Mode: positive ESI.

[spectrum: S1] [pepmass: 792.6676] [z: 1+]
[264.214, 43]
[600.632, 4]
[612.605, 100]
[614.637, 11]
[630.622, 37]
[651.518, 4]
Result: Neutral losses: C6H12O6 to 612.605. A weak lead: HexCer 42:2;O2, C48H91NO8, [M+H-H2O]+. (p = 0.68). Eluted at 60.7 min.

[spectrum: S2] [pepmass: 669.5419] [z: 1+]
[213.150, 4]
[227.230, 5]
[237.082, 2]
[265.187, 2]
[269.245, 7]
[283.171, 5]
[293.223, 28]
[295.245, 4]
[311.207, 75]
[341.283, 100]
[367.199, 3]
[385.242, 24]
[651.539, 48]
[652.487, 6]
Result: Ion formula C43H73O5+; adduct and structure open. This scan alone may not settle the call. Eluted at 60.7 min.

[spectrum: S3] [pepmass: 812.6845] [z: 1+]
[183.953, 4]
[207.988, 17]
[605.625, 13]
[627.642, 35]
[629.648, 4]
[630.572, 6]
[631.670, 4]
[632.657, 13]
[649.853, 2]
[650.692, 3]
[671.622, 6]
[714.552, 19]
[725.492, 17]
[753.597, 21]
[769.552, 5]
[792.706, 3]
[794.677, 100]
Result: Neutral losses: H2O to 794.677. Tentative composition C48H92NO8+. The selected precursor is its M+2 isotope peak. Eluted at 60.8 min.

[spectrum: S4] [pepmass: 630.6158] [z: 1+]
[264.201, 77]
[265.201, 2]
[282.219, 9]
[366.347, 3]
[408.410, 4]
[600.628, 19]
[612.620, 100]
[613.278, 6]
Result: Ion formula C42H80NO2+; adduct and structure open. This scan alone may not settle the call. Much of the strong signal is not assigned to this ion. Eluted at 60.8 min.

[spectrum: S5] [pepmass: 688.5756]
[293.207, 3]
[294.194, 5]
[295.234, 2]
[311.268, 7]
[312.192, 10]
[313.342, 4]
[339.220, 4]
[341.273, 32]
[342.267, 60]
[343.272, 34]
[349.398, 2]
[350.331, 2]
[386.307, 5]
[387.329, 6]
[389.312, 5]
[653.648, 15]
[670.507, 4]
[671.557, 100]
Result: Tentative composition C43H76NO5+. The selected precursor is its M+2 isotope peak. Eluted at 60.8 min.

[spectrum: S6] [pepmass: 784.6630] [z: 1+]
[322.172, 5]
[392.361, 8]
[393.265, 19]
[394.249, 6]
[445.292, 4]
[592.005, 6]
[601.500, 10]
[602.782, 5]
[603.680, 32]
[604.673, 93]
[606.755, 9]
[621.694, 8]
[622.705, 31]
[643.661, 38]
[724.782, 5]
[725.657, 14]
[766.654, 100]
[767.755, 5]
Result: Neutral losses: H2O to 766.654. Likely the lipid HexCer 40:1;O2 (C46H89NO8, [M+H]+). (p = 0.74). Eluted at 60.8 min.

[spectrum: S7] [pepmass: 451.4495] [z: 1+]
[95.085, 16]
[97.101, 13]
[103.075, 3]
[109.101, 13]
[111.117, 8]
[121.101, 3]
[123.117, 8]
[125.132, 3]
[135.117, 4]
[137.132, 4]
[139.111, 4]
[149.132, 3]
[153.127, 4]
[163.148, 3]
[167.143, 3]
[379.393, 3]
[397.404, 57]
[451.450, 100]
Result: Low-mass fragments fit 153.127 C10H17O+, 137.132 C10H17+, 135.117 C10H15+, 123.117 C9H15+, 111.117 C8H15+, 109.101 C8H13+, 97.101 C7H13+, 95.085 C7H11+. Tentative formulas, best first: C30H59O2+, score 0.89. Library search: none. Eluted at 60.9 min.

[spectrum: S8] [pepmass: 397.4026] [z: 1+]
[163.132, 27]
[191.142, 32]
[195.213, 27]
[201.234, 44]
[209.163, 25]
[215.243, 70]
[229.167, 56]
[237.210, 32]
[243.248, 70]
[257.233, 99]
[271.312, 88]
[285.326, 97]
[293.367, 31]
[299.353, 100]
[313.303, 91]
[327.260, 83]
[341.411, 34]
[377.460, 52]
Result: Tentative composition C26H53O2+. This scan alone may not settle the call. Much of the strong signal is not assigned to this ion. Eluted at 60.9 min.

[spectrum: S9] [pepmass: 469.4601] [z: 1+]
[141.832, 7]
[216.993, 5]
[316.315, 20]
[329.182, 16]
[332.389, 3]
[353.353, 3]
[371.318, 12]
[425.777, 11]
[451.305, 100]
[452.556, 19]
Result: Tentative composition C30H61O3+. This scan alone may not settle the call. Eluted at 60.9 min.

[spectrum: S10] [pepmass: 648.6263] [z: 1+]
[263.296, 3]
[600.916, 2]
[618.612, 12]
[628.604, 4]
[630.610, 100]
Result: Tentative composition C42H82NO3+. Eluted at 60.9 min.

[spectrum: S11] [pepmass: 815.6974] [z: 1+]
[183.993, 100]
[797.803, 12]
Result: Tentative composition C47H96N2O6P+. Eluted at 60.9 min.

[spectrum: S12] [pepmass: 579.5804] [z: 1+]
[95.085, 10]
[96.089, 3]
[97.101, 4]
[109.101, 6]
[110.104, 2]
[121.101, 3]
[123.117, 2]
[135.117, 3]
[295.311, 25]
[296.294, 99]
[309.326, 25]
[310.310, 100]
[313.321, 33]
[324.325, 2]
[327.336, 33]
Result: Fragment formulas: 313.321 C19H41N2O+, 310.310 C20H40NO+, 296.294 C19H38NO+. Likely N-[2-(heptadecanoylamino)ethyl]octadecanamide, CCCCCCCCCCCCCCCCCC(=O)NCCNC(=O)CCCCCCCCCCCCCCCC or a close isomer (C37H74N2O2, [M+H]+). Class: Fatty Acyls. (p = 0.74). Eluted at 60.9 min.
Candidates for C37H74N2O2 [M+H]+, with the chance of each: 74% N-[2-(heptadecanoylamino)ethyl]octadecanamide, CCCCCCCCCCCCCCCCCC(=O)NCCNC(=O)CCCCCCCCCCCCCCCC; 26% other

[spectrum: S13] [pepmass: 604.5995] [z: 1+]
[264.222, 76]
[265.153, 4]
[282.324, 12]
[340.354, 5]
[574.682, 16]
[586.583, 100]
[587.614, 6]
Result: Ion formula C40H78NO2+; adduct and structure open. This scan alone may not settle the call. Eluted at 60.9 min.

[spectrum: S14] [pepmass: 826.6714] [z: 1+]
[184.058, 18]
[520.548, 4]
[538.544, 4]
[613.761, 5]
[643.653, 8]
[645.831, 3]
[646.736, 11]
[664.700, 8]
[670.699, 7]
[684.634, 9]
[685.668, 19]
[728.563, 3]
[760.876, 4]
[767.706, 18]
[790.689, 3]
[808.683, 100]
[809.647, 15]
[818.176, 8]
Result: Neutral losses: NH3 to 809.647. Tentative composition C48H92NO9+. This scan alone may not settle the call. Eluted at 61.0 min.

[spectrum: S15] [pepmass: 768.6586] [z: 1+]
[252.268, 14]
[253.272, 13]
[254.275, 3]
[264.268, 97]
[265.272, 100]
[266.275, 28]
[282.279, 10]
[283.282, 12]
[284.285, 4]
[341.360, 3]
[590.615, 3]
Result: Tentative composition C46H88NO7+. The selected precursor is its M+2 isotope peak. Eluted at 61.0 min.

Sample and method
Organism or sample type: Mus musculus
Acquired on: LTQ Orbitrap Velos
Run details: material: brain cortex; treatment: mock (PBS); time: 6 days; method: LC-MS/MS lipidomics, positive mode, C18 150 mm; strain: C57BL/6J; extract: MPLEx chloroform/methanol, lipid phase
Dataset: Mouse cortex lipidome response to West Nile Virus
Tags: omics, lipidomics, WNV
MassIVE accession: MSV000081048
